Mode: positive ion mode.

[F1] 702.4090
[207.0538, 7]
[233.0692, 9]
[251.0798, 5]
[258.2789, 71] <C16H36NO+>
[605.4227, 100] <C30H62NaO10+ (loss of H3NO3S)>
[622.3912, 13]
Tentative composition C30H65NNaO13S+. This ion alone may not settle the call. RT 5.8 min.

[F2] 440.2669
[99.0076, 56] <C4H3O3+>
[101.0232, 26] <C4H5O3+>
[117.0180, 15] <C4H5O4+>
[180.9799, 61] <C4H5O6S+>
[198.9904, 100] <C4H7O7S+>
[M+NH4]+ of C20H38O7S; best candidate, uncertain: Docusate, CCCCC(CC)COC(=O)CC(C(=O)OCC(CC)CCCC)S(=O)(=O)O. Class: Fatty Acyls. RT 5.6 min.
Structure candidates for C20H38O7S [M+NH4]+, most likely first: Docusate, CCCCC(CC)COC(=O)CC(C(=O)OCC(CC)CCCC)S(=O)(=O)O, p=65% | 1,4-di(octan-3-yloxy)-1,4-dioxobutane-2-sulfonic acid, CCCCCC(CC)OC(=O)CC(C(=O)OC(CC)CCCCC)S(=O)(=O)O, p=4% | 1,4-dioctoxy-1,4-dioxobutane-2-sulfonic acid, CCCCCCCCOC(=O)CC(C(=O)OCCCCCCCC)S(=O)(=O)O, p=3% | other, p=28%

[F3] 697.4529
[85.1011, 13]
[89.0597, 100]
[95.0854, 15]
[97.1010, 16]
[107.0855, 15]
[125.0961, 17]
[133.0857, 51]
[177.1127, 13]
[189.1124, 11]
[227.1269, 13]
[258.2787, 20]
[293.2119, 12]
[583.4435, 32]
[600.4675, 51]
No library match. No confident formula. Small ions: 133.0857 C6H13O3+, 125.0961 C8H13O+, 107.0855 C8H11+, 97.1010 C7H13+, 95.0854 C7H11+, 89.0597 C4H9O2+, 85.1011 C6H13+. Possible markers: 133.0857 (polyethylene glycol unit), 89.0597 (polyethylene glycol unit). RT 5.7 min.

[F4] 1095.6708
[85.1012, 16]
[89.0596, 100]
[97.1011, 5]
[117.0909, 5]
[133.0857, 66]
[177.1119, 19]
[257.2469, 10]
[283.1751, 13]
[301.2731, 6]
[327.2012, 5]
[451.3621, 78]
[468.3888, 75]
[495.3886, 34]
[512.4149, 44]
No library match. No confident formula. Small ions: 133.0857 C6H13O3+, 97.1011 C7H13+, 89.0596 C4H9O2+, 85.1012 C6H13+. Possible markers: 133.0857 (polyethylene glycol unit), 89.0596 (polyethylene glycol unit). RT 5.6 min.

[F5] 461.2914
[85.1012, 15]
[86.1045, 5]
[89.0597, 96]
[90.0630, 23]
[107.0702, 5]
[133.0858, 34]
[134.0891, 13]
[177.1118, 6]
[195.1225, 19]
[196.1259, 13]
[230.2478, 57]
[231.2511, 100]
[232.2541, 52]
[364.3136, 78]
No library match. No confident formula. Small ions: 133.0858 C6H13O3+, 107.0702 C4H11O3+, 89.0597 C4H9O2+, 85.1012 C6H13+. Possible markers: 133.0858 (polyethylene glycol unit), 89.0597 (polyethylene glycol unit). RT 5.3 min.

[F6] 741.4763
[81.0699, 5] <C6H9+>
[85.1012, 16] <C6H13+>
[87.0441, 8] <C4H7O2+>
[89.0597, 100] <C4H9O2+>
[97.1012, 8] <C7H13+>
[117.0904, 7] <C6H13O2+>
[125.0956, 4] <C8H13O+>
[133.0858, 47] <C6H13O3+>
[177.1119, 13] <C8H17O4+>
[257.2466, 4] <C16H33O2+>
[258.2786, 10] <C16H36NO+>
[259.2830, 6]
[627.4652, 33]
[644.4927, 47]
Tentative composition C32H73N2O14S+. This ion alone may not settle the call. RT 5.8 min.

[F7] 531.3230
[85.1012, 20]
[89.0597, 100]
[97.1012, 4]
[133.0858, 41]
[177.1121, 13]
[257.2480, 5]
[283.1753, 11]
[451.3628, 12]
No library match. No confident formula. Small ions: 133.0858 C6H13O3+, 89.0597 C4H9O2+, 85.1012 C6H13+. Possible markers: 133.0858 (polyethylene glycol unit), 89.0597 (polyethylene glycol unit). RT 5.5 min.

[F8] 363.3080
[85.1012, 20] <C6H13+>
[89.0597, 100]
[95.0854, 4] <C7H11+>
[107.0701, 5] <C4H11O3+>
[133.0858, 28]
[151.0963, 4] <C6H15O4+>
[177.1119, 6]
[195.1225, 12] <C8H19O5+>
[209.1171, 7]
[363.3105, 7] <C20H43O5+ (precursor)>
Tentatively 3,6,9,12-Tetraoxatetracosan-1-ol, CCCCCCCCCCCCOCCOCCOCCOCCO or a related isomer (C20H42O5, [M+H]+). RT 5.5 min.
Structure candidates for C20H42O5 [M+H]+, most likely first: 3,6,9,12-Tetraoxatetracosan-1-ol, CCCCCCCCCCCCOCCOCCOCCOCCO, p=30% | 2-[2-[2-[2-(3-methylundecoxy)ethoxy]ethoxy]ethoxy]ethanol, CCCCCCCCC(C)CCOCCOCCOCCOCCO, p=3% | other, p=67%

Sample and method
Source given for the study: Homo sapiens
Instrument: Q Exactive
Setting: house
Extract: ethanol
Material: surface swab
Project: Homechem LCMS data
Tags: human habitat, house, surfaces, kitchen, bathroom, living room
